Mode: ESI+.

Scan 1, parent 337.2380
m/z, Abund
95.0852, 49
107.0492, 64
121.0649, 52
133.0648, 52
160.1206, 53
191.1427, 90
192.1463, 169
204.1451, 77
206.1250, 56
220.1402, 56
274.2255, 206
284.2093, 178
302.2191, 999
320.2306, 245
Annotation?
Low-mass fragments fit 121.0649 C8H9O+, 107.0492 C7H7O+. Retention 784 s. Collision energy 32.

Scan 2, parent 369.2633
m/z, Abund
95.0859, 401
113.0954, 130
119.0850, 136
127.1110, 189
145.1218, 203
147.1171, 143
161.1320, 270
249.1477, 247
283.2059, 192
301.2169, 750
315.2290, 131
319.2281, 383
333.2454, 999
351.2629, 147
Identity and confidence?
Tentative composition C21H37O5+. (p = 0.83). Retention 784 s. Collision energy 32.
Peaks: 319.2281 = C20H31O3+ (loss of CH6O2) | 301.2169 = C20H29O2+ (loss of CH8O3) | 283.2059 = C20H27O+ (loss of CH10O4) | 161.1320 = C12H17+ | 147.1171 = C11H15+ | 145.1218 = C8H17O2+ | 127.1110 = C8H15O+ | 119.0850 = C9H11+ | 113.0954 = C7H13O+ | 95.0859 = C7H11+

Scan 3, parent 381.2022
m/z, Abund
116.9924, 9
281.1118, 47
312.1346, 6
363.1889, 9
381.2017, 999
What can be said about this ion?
Tentative composition C22H30NaO4+. This scan alone may not settle the call. Retention 784 s. Collision energy 32.

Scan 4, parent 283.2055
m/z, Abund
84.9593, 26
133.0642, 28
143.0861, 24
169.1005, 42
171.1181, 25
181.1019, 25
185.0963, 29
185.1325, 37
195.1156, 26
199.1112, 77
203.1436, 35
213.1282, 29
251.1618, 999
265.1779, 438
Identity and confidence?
The ion is C20H27O+. This scan alone may not settle the call. Some main peaks are unassigned, so the spectrum may be mixed. The spectrum may be mixed. Retention 784 s. Collision energy 32.

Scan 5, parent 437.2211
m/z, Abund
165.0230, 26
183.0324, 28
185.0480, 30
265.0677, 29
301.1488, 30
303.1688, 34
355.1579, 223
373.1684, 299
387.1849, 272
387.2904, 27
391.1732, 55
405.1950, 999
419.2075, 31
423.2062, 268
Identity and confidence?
Candidate ion formulas, none certain: C21H33N4O4S+ (score 0.12, explains 73%). Mass differences fit CH4O to 405.1950. Retention 784 s. Collision energy 32.

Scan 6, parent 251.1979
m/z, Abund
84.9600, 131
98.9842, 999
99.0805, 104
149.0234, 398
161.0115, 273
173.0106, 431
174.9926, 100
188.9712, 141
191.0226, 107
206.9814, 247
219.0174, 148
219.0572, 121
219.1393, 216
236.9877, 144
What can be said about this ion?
Low-mass fragments fit 99.0805 C6H11O+. The spectrum may be mixed. Retention 784 s. Collision energy 32.

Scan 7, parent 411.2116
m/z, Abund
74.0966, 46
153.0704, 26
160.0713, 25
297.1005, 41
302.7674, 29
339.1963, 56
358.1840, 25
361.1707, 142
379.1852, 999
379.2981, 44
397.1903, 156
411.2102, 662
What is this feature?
Mass differences fit CH4O to 379.1852. Retention 784 s. Collision energy 32.

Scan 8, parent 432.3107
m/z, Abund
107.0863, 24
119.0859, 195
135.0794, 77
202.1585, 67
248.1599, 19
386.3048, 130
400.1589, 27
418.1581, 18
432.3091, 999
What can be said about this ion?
Likely formula C26H41NO4 ([M+H]+, ion C26H42NO4+). (p = 0.73). Retention 785 s. Collision energy 32.
Peaks: 432.3091 = C26H42NO4+ (precursor) | 386.3048 = C25H40NO2+ (loss of CH2O2) | 202.1585 = C14H20N+ | 119.0859 = C9H11+ | 107.0863 = C8H11+

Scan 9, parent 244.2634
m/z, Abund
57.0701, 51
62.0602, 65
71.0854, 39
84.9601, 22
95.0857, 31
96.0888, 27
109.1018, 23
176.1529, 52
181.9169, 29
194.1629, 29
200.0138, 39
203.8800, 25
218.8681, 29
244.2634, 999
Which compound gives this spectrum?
The ion is C15H34NO+. The spectrum may be mixed. Retention 785 s. Collision energy 32.

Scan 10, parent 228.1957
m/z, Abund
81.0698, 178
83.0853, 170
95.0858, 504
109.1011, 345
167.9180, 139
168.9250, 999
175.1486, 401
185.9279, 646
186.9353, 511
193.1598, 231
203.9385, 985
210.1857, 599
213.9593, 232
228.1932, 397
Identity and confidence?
The ion is C13H26NO2+. Retention 785 s. Collision energy 32.

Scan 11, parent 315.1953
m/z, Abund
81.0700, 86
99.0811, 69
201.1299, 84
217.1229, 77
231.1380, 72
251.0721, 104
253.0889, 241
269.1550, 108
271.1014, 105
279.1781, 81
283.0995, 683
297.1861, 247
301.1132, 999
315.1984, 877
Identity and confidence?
Low-mass fragments fit 99.0811 C6H11O+, 81.0700 C6H9+. The spectrum may be mixed. Retention 785 s. Collision energy 32.

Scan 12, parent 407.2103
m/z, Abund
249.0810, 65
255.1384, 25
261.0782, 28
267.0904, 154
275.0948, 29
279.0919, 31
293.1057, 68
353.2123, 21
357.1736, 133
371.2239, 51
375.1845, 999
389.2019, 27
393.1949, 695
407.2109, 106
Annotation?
Likely metal adduct ion. (p = 0.52). Retention 785 s. Collision energy 32.

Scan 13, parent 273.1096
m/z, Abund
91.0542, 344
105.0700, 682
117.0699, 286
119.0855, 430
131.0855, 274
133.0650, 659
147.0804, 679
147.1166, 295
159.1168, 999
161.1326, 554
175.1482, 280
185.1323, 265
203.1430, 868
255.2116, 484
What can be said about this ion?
Tentatively Dipropyl phthalate, CCCOC(=O)c1ccccc1C(=O)OCCC or a related isomer (C14H18O4, [M+Na]+). Likely class: Benzene and substituted derivatives. This ion alone may not settle the call. (p = 0.68) The spectrum may be mixed. Retention 785 s. Collision energy 32.
Peaks: 161.1326 = C12H17+ (loss of C2HNaO4) | 159.1168 = C12H15+ (loss of C2H3NaO4) | 147.1166 = C11H15+ (loss of C3H3NaO4) | 147.0804 = C10H11O+ (loss of C4H7NaO3) | 133.0650 = C9H9O+ (loss of C5H9NaO3) | 131.0855 = C10H11+ (loss of C4H7NaO4) | 119.0855 = C9H11+ (loss of C5H7NaO4) | 117.0699 = C9H9+ (loss of C5H9NaO4) | 105.0700 = C8H9+ (loss of C6H9NaO4) | 91.0542 = C7H7+ (loss of C7H11NaO4)

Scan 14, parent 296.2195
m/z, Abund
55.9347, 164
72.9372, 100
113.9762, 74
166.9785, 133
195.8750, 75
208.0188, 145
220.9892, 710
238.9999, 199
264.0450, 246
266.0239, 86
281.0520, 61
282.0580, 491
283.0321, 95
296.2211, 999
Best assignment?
Likely inorganic or metal-containing ion. This scan alone may not settle the call. (p = 0.78). Retention 786 s. Collision energy 32.

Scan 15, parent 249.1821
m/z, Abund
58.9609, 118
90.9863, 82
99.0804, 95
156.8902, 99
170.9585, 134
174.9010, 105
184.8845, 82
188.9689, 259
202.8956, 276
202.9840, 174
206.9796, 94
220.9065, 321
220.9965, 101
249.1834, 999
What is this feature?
Likely inorganic or metal-containing ion. (p = 0.80) The spectrum may be mixed. Retention 786 s. Collision energy 32.

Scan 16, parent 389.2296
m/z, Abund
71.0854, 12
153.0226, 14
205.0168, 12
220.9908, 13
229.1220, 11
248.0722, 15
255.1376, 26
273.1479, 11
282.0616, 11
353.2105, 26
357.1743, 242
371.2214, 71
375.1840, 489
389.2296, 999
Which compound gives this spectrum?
The ion is C21H34NaO5+. This scan alone may not settle the call. Retention 786 s. Collision energy 32.

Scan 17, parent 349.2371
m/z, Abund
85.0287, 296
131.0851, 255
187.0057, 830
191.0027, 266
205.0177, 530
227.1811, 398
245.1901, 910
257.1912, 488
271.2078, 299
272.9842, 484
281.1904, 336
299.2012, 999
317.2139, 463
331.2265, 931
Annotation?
The ion is C21H33O4+. This scan alone may not settle the call. (p = 0.94) The spectrum may be mixed. Retention 786 s. Collision energy 32.
Peaks: 331.2265 = C21H31O3+ (loss of H2O) | 299.2012 = C20H27O2+ (loss of CH6O2) | 281.1904 = C20H25O+ (loss of CH8O3) | 257.1912 = C18H25O+ (loss of C3H8O3) | 245.1901 = C17H25O+ (loss of C4H8O3) | 131.0851 = C10H11+ | 85.0287 = C4H5O2+

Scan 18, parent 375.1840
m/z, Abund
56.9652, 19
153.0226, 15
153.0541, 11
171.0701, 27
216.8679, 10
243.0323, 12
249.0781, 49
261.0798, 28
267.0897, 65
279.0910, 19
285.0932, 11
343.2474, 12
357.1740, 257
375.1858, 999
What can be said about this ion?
Likely metal adduct ion. This scan alone may not settle the call. (p = 0.70). Retention 789 s. Collision energy 32.

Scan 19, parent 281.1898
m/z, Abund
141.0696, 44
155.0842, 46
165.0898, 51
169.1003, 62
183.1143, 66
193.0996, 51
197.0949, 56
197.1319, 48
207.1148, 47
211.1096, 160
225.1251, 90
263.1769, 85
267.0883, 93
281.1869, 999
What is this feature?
Low-mass fragments fit 141.0696 C11H9+. Retention 790 s. Collision energy 32.

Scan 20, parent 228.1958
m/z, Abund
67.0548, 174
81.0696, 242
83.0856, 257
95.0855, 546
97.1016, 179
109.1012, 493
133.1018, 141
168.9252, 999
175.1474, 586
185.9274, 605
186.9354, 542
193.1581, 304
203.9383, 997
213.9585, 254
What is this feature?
The ion is C13H26NO2+. Retention 790 s. Collision energy 32.

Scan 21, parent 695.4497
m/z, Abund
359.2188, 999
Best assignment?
Tentative composition C40H64NaO8+. (p = 0.81). Retention 790 s. Collision energy 32.
Peaks: 359.2188 = C20H32NaO4+

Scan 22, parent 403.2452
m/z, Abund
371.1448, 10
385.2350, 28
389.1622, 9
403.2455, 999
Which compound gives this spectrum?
Tentatively 16,16-dimethyl Prostaglandin E2, CCCCC(C)(C)C(O)C=CC1C(O)CC(=O)C1CC=CCCCC(=O)O or a related isomer (C22H36O5, [M+Na]+). Likely class: Fatty Acyls. (p = 0.69). Retention 790 s. Collision energy 32.
Peaks: 403.2455 = C22H36NaO5+ (precursor) | 385.2350 = C22H34NaO4+ (loss of H2O)
Candidates for C22H36O5 [M+Na]+, with the chance of each: 21% 16,16-dimethyl Prostaglandin E2, CCCCC(C)(C)C(O)C=CC1C(O)CC(=O)C1CC=CCCCC(=O)O | 18% Limaprost, CCCCC(C)CC(O)C=CC1C(O)CC(=O)C1CCCCC=CC(=O)O | 6% CCCCCC(C)(O)C=CC1C(O)CC(=O)C1CC=CCCCC(=O)OC | 5% Enisoprost, CCCCC(C)(O)CC=CC1C(O)CC(=O)C1CCC=CCCC(=O)OC | 5% 1a,1b-dihomo-PGE2 (LMFA03010155), CCCCCC(O)C=CC1C(O)CC(=O)C1CC=CCCCCCC(=O)O | 45% not listed

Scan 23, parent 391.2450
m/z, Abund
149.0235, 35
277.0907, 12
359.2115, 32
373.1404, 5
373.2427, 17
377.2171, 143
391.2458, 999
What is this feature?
The ion is C21H36NaO5+. This scan alone may not settle the call. Retention 791 s. Collision energy 32.

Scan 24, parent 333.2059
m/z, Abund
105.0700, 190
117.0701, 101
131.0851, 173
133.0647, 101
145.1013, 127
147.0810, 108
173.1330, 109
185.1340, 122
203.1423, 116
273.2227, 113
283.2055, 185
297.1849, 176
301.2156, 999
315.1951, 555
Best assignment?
The ion is C20H29O4+. Possibly formed in the source. (p = 1.00) The spectrum may be mixed. Retention 791 s. Collision energy 32.
Peaks: 315.1951 = C20H27O3+ (loss of H2O) | 297.1849 = C20H25O2+ (loss of 2 H2O) | 203.1423 = C14H19O+ (loss of C6H10O3) | 173.1330 = C13H17+ (loss of C7H12O4) | 147.0810 = C10H11O+ (loss of C10H18O3) | 145.1013 = C11H13+ (loss of C9H16O4) | 133.0647 = C9H9O+ | 131.0851 = C10H11+ | 117.0701 = C9H9+ | 105.0700 = C8H9+

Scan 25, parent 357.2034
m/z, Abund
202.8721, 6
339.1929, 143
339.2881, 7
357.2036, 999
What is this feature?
Tentative composition C20H30NaO4+. This scan alone may not settle the call. (p = 0.76). Retention 792 s. Collision energy 32.
Peaks: 357.2036 = C20H30NaO4+ (precursor) | 339.1929 = C20H28NaO3+ (loss of H2O)

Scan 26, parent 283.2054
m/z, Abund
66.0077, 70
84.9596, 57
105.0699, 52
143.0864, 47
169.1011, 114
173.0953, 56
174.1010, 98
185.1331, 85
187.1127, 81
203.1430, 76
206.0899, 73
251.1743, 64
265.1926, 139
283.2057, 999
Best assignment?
The ion is C20H27O+. Possibly formed in the source. (p = 1.00) The spectrum may be mixed. Retention 792 s. Collision energy 32.
Peaks: 283.2057 = C20H27O+ (precursor) | 203.1430 = C14H19O+ (loss of C6H8) | 187.1127 = C13H15O+ (loss of C7H12) | 185.1331 = C14H17+ (loss of C6H10O) | 173.0953 = C12H13O+ (loss of C8H14) | 169.1011 = C13H13+ (loss of C7H14O) | 143.0864 = C11H11+ (loss of C9H16O) | 105.0699 = C8H9+ (loss of C12H18O)

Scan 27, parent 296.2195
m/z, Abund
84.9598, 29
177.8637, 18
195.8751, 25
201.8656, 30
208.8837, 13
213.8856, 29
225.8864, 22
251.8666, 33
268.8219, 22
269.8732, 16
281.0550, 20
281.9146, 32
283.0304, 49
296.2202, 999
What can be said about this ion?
Likely inorganic or metal-containing ion. (p = 0.80). Retention 792 s. Collision energy 32.

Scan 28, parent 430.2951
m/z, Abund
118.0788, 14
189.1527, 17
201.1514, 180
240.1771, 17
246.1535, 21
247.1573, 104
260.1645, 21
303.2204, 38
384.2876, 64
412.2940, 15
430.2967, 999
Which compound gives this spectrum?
The ion is C26H40NO4+. This scan alone may not settle the call. (p = 0.95). Retention 792 s. Collision energy 32.
Peaks: 430.2967 = C26H40NO4+ (precursor) | 303.2204 = C19H29NO2+• | 260.1645 = C16H22NO2+ (loss of C10H18O2) | 247.1573 = C15H21NO2+• | 201.1514 = C14H19N+•

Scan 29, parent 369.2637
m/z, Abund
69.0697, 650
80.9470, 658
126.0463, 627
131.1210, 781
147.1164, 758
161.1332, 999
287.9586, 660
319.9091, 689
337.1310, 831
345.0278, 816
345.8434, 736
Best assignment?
[M+H]+ of C21H36O5; best candidate, uncertain: Beta-Cortol, CC12CCC(O)CC1CCC1C2C(O)CC2(C)C1CCC2(O)C(O)CO. Retention 793 s. Collision energy 32.

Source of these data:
Species: Homo sapiens
Mass spectrometer: Thermo Q Exactive HF-X Orbitrap
Birth outcome: Live birth
Material: seminal plasma
Clinical group: normal semen quality
Sample: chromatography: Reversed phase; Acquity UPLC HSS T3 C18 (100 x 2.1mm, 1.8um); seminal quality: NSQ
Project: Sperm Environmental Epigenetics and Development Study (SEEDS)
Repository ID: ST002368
